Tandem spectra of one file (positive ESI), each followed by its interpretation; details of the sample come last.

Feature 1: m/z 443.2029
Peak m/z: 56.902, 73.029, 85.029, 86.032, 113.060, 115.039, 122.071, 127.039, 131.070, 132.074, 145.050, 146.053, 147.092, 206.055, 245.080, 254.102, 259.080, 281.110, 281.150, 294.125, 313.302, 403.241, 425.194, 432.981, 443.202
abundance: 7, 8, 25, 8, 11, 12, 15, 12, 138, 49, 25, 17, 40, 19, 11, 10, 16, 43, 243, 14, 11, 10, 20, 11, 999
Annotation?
Precursor loses C6H10O5 to 281.150. Ranked ion formulas (unconfirmed): C19H28N6NaO5+ 0.59. The first would be C19H28N6O5 as [M+Na]+. Under C19H28N6NaO5+: fragments: 294.125 C17H16N3O2+, 281.110 C11H18N2NaO5+, 245.080 C14H13O4+, 147.092 C9H11N2+, 145.050 C6H9O4+, 131.070 C6H11O3+, 127.039 C6H7O3+, 122.071 C6H8N3+, 115.039 C5H7O3+, 113.060 C6H9O2+, 85.029 C4H5O2+. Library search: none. It comes off at 2.0 min.

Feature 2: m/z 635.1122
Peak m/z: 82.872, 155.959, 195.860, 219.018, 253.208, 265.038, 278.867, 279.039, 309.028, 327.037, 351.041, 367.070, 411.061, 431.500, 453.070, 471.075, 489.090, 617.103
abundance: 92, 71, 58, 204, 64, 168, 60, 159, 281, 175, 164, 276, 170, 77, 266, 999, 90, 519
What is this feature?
Precursor loses H2O to 617.103. Ranked ion formulas (unconfirmed): C34H23N2O9S+ 0.20. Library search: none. It comes off at 2.1 min.

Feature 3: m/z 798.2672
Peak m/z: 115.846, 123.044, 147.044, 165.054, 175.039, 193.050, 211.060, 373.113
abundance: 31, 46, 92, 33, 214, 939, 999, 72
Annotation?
Tentatively Secologanoside 7-methyl ester, C=CC1C(OC2OC(CO)C(O)C(O)C2O)OC=C(C(=O)O)C1CC(=O)O or a related isomer (C16H22O11, [2M+NH4]+). Another ion of the same compound would help confirm this. It comes off at 2.3 min.
Assigned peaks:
  m/z 123.044 C7H7O2+
  m/z 147.044 C9H7O2+
  m/z 175.039 C10H7O3+
  m/z 193.050 C10H9O4+
  m/z 211.060 C10H11O5+
  m/z 373.113 C16H21O10+

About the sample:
Source: Hydnophytum simplex
Acquired on: Orbitrap Fusion
Setting: botanical garden, adult live plants
Material: leaf
Project: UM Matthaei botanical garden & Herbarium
